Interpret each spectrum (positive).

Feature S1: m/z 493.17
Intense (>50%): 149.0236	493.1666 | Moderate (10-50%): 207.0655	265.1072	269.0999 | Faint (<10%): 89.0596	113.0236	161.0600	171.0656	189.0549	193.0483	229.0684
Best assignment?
Fragments with one fitting formula: 171.0656 C8H11O4+, 113.0236 C5H5O3+. No formula scored well. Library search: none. tR 429 s.

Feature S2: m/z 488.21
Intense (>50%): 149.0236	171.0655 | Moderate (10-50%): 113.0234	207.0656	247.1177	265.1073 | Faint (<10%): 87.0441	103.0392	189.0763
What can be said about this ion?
Fragments with one fitting formula: 171.0655 C8H11O4+, 113.0234 C5H5O3+, 103.0392 C4H7O3+. No formula scored well. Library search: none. tR 430 s.

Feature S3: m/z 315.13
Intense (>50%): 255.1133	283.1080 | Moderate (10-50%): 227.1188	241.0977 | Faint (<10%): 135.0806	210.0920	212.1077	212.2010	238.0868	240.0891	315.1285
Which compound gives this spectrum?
Likely metal adduct ion. tR 430 s.

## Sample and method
Source given for the study: environmental samples
Mass spectrometer: Q Exactive
Material: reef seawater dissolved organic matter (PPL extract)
Setting: coral reef, Moorea
Extract: solid-phase extraction (PPL)
Title: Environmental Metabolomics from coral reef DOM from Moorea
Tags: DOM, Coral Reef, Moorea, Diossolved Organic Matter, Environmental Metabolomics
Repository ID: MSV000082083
